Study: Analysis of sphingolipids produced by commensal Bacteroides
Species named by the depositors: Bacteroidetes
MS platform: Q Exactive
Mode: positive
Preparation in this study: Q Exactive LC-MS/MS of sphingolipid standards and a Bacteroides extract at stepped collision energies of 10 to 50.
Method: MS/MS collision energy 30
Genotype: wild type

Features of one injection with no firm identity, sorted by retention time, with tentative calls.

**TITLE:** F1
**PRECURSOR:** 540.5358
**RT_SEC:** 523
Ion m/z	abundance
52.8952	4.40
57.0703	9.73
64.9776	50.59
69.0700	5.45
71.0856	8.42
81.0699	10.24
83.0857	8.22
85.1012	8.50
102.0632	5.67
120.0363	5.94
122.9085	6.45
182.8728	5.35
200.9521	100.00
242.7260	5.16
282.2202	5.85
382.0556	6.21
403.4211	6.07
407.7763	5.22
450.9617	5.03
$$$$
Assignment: Reads as inorganic or metal-containing ion. A better scan would help confirm this. (p = 0.78)

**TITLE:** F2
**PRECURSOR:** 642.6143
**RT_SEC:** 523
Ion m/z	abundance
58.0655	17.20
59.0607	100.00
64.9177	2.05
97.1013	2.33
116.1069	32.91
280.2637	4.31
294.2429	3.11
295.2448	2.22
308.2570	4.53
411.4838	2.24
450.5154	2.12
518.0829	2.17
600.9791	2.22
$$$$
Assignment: Fragments with one fitting formula: 116.1069 C6H14NO+, 59.0607 C2H7N2+, 58.0655 C3H8N+. Tentative formulas, best first: C38H80N3O4+ (74% of fragment height).

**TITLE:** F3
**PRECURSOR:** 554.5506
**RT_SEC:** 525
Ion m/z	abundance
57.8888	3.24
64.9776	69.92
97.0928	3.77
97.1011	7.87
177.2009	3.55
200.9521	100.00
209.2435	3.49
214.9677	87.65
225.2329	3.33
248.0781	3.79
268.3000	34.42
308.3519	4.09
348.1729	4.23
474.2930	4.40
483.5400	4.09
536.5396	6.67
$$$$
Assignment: Reads as inorganic or metal-containing ion. (p = 0.80)

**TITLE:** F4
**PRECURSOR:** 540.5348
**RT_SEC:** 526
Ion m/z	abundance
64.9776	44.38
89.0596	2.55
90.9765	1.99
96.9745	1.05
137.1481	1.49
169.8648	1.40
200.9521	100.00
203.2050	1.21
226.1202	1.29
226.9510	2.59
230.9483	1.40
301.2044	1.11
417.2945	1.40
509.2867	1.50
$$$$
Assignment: Reads as inorganic or metal-containing ion. (p = 0.80)

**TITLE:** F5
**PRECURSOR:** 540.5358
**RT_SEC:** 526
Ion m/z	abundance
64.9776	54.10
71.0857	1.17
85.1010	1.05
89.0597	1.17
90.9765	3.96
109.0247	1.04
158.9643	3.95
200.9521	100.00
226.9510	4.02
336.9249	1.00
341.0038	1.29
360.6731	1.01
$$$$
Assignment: Reads as inorganic or metal-containing ion. (p = 0.80)

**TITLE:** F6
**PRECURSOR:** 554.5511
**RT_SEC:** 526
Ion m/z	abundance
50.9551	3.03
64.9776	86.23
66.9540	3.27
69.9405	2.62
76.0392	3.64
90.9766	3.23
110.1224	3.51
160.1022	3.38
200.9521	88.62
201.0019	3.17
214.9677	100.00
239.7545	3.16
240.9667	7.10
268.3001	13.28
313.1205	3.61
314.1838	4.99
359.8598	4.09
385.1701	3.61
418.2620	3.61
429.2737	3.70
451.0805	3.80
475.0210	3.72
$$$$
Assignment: Reads as inorganic or metal-containing ion. (p = 0.80)

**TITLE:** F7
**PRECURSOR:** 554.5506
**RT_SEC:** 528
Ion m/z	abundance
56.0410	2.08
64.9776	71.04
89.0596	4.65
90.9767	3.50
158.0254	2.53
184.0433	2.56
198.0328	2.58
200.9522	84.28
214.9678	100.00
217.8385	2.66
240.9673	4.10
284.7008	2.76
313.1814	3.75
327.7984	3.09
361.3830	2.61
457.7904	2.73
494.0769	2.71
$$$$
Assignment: Reads as inorganic or metal-containing ion. (p = 0.80)

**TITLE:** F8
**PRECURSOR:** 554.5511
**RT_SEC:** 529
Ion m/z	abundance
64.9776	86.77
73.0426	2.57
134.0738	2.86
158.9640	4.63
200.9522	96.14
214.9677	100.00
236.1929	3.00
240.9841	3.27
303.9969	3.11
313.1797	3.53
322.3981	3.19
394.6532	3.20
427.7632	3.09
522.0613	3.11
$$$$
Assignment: Reads as inorganic or metal-containing ion. (p = 0.80)

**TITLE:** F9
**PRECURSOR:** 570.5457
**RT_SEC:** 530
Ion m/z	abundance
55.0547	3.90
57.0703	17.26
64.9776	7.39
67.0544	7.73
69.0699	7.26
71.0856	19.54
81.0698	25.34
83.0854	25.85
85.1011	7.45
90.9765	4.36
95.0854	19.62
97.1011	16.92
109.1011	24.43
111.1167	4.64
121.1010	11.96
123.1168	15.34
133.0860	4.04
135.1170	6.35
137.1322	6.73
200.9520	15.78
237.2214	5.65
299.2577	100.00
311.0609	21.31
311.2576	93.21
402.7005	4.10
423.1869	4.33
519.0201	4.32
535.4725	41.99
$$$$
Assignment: Best ion formula, uncertain: C35H72NO4+. (p = 0.51).
Peaks: 57.0703 C4H9+; 67.0544 C5H7+; 69.0699 C5H9+; 71.0856 C5H11+; 81.0698 C6H9+; 83.0854 C6H11+; 85.1011 C6H13+; 95.0854 C7H11+; 97.1011 C7H13+; 109.1011 C8H13+; 111.1167 C8H15+; 121.1010 C9H13+; 123.1168 C9H15+; 135.1170 C10H15+; 137.1322 C10H17+; 237.2214 C16H29O+; 299.2577 C18H35O3+; 311.2576 C19H35O3+

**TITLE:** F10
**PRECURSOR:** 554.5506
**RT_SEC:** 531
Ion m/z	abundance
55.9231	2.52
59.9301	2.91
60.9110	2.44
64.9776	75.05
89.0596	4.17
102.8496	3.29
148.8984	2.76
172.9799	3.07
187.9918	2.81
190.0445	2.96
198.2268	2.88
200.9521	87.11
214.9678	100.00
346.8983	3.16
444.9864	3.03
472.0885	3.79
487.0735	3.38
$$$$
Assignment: Reads as inorganic or metal-containing ion. (p = 0.80)

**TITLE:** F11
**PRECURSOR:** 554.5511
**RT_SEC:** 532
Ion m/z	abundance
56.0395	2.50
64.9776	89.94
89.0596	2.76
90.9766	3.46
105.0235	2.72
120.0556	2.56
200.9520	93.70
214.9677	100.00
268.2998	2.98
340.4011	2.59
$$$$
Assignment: Reads as inorganic or metal-containing ion. (p = 0.80)

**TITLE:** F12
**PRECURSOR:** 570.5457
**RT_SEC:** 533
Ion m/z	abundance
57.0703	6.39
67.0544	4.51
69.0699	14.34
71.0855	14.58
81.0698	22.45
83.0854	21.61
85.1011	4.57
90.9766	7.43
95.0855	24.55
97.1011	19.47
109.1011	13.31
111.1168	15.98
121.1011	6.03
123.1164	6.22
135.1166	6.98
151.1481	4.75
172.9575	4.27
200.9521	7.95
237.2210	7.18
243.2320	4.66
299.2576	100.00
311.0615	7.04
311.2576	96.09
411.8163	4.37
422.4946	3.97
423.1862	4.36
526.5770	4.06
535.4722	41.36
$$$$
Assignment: Best ion formula, uncertain: C35H72NO4+. (p = 0.51).
Peaks: 57.0703 C4H9+; 67.0544 C5H7+; 69.0699 C5H9+; 71.0855 C5H11+; 81.0698 C6H9+; 83.0854 C6H11+; 85.1011 C6H13+; 95.0855 C7H11+; 97.1011 C7H13+; 109.1011 C8H13+; 111.1168 C8H15+; 121.1011 C9H13+; 123.1164 C9H15+; 135.1166 C10H15+; 151.1481 C11H19+; 237.2210 C16H29O+; 243.2320 C15H31O2+; 299.2576 C18H35O3+; 311.2576 C19H35O3+

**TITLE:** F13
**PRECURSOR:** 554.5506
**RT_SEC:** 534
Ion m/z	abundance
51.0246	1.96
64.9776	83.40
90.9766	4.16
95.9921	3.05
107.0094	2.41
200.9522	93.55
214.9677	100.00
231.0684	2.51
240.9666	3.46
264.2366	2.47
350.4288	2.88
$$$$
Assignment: Reads as inorganic or metal-containing ion. (p = 0.80)

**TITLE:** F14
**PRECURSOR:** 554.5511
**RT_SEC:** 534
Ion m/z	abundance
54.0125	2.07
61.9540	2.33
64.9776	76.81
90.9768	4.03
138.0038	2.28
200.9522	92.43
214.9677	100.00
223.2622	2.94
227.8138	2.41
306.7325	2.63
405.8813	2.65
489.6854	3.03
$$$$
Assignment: Reads as inorganic or metal-containing ion. (p = 0.80)

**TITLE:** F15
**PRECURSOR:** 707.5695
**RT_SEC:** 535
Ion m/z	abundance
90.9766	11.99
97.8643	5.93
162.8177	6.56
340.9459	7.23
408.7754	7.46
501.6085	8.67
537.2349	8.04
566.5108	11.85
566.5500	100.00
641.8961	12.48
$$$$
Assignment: Tentatively the lipid PE-Cer 36:0;O3 (C38H79N2O7P, [M+H]+). (p = 0.63).
Peaks: 566.5500 C36H72NO3+

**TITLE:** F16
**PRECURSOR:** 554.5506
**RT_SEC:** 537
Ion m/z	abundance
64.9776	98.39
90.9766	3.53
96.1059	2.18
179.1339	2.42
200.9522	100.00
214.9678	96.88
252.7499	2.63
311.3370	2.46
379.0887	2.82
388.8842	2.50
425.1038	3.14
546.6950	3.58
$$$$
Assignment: Reads as inorganic or metal-containing ion. (p = 0.80)

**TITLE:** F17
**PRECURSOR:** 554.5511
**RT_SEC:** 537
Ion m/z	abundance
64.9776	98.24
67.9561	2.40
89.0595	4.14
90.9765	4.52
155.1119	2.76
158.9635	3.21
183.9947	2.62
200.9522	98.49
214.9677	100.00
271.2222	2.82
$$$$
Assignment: Reads as inorganic or metal-containing ion. (p = 0.80)

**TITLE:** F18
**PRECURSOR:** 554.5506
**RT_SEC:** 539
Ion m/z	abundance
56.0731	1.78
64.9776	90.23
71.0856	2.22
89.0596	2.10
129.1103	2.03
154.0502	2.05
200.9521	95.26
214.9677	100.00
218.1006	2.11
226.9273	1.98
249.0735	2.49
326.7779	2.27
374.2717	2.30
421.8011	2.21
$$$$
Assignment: Reads as inorganic or metal-containing ion. (p = 0.80)

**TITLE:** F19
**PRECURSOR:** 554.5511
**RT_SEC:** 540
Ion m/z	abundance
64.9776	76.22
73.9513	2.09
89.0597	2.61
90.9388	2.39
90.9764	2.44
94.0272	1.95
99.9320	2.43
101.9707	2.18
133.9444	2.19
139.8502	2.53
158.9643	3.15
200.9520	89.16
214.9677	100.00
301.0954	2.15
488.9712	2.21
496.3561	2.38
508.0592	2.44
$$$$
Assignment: Reads as inorganic or metal-containing ion. (p = 0.80)
